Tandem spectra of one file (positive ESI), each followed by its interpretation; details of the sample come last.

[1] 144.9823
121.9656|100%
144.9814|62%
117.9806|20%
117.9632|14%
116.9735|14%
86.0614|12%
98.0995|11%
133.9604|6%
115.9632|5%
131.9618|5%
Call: Likely inorganic or metal-containing ion. Observed at 12.8 min.

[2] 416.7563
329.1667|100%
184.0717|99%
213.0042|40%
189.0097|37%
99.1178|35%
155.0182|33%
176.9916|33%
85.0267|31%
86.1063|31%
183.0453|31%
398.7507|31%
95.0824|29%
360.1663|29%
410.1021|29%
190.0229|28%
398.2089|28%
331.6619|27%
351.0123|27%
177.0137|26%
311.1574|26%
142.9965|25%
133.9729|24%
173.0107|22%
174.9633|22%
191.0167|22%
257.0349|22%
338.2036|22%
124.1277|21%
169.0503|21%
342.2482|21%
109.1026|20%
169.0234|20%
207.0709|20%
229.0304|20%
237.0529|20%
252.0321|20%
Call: Fragments with one fitting formula: 169.0234 C6H5N2O4+, 142.9965 C5H3O5+, 99.1178 C7H15+. No confident formula. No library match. Observed at 13.2 min.

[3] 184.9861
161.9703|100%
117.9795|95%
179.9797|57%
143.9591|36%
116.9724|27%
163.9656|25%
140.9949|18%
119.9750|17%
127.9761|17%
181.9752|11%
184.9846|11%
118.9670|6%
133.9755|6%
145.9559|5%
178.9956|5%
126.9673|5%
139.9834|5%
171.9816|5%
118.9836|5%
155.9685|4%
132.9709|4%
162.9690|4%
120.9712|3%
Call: Likely inorganic or metal-containing ion. Observed at 13.3 min.

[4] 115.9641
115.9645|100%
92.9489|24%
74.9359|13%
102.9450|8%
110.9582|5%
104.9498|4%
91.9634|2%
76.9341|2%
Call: Likely inorganic or metal-containing ion. Observed at 13.2 min.

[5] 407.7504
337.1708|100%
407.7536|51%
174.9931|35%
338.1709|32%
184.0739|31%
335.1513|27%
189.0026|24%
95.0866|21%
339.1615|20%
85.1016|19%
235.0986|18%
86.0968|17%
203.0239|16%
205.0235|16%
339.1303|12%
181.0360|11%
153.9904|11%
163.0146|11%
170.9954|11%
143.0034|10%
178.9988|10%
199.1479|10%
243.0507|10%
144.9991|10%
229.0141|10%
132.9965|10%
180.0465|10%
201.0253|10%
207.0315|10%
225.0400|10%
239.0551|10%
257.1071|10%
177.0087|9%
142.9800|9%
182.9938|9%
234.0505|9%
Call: Fragments with one fitting formula: 95.0866 C7H11+, 86.0968 C5H12N+, 85.1016 C6H13+. No confident formula. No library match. Observed at 13.1 min.

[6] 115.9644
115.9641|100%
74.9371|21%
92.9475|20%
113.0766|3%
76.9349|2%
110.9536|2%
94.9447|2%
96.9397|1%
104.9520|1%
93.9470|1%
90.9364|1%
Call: Likely inorganic or metal-containing ion. Observed at 13.3 min.

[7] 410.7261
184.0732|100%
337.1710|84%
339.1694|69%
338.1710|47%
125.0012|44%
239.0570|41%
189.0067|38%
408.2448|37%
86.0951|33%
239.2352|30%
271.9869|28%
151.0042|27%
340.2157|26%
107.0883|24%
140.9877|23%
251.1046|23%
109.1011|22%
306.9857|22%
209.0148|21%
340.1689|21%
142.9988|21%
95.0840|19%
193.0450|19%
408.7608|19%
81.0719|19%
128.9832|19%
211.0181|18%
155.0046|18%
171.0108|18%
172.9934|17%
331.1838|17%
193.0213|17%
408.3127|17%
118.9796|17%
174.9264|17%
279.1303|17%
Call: Fragments with one fitting formula: 109.1011 C8H13+, 86.0951 C5H12N+. No confident formula. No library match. Observed at 13.1 min.

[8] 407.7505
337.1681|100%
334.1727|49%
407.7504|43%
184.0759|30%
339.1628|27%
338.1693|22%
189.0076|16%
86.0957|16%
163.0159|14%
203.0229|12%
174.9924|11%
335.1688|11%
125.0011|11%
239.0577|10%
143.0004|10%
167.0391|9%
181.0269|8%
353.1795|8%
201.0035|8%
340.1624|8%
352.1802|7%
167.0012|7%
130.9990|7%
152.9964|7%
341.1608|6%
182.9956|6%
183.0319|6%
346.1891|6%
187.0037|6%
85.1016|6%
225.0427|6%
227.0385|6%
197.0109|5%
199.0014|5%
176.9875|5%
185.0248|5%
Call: Fragments with one fitting formula: 86.0957 C5H12N+, 85.1016 C6H13+. No confident formula. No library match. Observed at 13.3 min.

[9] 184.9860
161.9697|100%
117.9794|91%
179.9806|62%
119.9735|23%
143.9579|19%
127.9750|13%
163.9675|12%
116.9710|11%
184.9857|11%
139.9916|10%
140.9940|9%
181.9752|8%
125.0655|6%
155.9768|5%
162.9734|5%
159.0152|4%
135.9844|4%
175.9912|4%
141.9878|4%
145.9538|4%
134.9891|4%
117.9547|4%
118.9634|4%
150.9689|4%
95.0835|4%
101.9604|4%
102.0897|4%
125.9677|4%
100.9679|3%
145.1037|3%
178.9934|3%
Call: Likely inorganic or metal-containing ion. Observed at 13.2 min.

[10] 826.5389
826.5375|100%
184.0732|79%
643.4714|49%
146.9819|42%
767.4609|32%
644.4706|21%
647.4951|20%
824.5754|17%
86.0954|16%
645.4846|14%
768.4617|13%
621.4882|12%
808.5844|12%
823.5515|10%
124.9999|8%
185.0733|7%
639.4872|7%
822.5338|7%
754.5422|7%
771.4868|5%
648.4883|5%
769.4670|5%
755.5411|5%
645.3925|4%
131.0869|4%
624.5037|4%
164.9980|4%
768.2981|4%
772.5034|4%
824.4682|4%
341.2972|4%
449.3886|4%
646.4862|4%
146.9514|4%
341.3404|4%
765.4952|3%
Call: Tentative composition C48H77NO8P+. A better scan would help confirm this. Observed at 13.1 min.
Annotated peaks: 826.5375 = C48H77NO8P+ (precursor); 772.5034 = C48H71NO5P+ (3 H2O lost); 767.4609 = C45H68O8P+ (C3H9N lost); 645.3925 = C37H58O7P+; 644.4706 = C42H62NO4+; 341.3404 = C22H45O2+; 184.0732 = C5H15NO4P+; 131.0869 = C10H11+; 124.9999 = C2H6O4P+; 86.0954 = C5H12N+

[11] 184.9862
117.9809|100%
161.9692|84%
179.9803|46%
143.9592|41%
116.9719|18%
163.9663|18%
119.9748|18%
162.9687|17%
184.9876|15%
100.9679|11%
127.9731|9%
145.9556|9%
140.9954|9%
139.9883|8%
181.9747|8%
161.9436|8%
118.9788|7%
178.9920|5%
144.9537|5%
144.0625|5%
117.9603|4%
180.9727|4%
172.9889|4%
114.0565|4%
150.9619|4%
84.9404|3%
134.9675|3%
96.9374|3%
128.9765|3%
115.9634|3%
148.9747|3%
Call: Likely inorganic or metal-containing ion. Observed at 13.3 min.

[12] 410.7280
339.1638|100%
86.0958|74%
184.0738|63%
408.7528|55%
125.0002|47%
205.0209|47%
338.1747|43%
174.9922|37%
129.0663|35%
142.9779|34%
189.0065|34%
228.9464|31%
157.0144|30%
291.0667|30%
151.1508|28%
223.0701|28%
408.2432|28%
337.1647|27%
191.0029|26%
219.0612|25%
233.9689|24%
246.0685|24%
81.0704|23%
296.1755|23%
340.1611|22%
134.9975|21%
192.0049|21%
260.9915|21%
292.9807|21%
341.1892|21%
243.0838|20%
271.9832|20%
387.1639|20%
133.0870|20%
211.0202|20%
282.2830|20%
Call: Fragments with one fitting formula: 86.0958 C5H12N+, 81.0704 C6H9+. No confident formula. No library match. Observed at 13.1 min.

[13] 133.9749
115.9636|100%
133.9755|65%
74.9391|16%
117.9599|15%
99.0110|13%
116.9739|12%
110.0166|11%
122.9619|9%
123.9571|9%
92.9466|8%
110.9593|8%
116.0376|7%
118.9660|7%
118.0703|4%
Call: Likely inorganic or metal-containing ion. Observed at 13.3 min.

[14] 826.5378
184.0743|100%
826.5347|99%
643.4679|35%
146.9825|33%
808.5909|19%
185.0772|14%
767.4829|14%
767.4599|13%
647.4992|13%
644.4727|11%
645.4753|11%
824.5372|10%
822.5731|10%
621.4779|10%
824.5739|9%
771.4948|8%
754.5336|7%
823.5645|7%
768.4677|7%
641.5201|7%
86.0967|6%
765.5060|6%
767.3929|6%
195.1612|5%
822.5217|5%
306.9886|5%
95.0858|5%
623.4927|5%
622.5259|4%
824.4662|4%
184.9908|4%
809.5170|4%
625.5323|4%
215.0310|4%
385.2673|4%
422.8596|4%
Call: Tentative composition C48H77NO8P+. Likely class: Glycerophospholipids. Observed at 13.1 min.
Annotated peaks: 826.5347 = C48H77NO8P+ (precursor); 809.5170 = C48H74O8P+ (NH3 lost); 771.4948 = C45H72O8P+ (C3H5N lost); 767.4599 = C45H68O8P+ (C3H9N lost); 95.0858 = C7H11+; 86.0967 = C5H12N+

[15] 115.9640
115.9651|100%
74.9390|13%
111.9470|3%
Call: Likely inorganic or metal-containing ion. A better scan would help confirm this. Observed at 13.2 min.

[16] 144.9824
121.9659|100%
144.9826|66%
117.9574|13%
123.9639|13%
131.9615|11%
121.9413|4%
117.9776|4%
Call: Likely inorganic or metal-containing ion. Observed at 12.8 min.

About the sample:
Species: Mus musculus
Instrument: Bruker impact HD (Q-TOF)
Preparation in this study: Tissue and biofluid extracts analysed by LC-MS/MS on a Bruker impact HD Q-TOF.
Treatment: saline (vehicle control)
Time: embryonic day 17.5
Material: fetal liver
Study: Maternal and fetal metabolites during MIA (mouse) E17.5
Tags: Microbiome, pregnancy, fetomaternal
MassIVE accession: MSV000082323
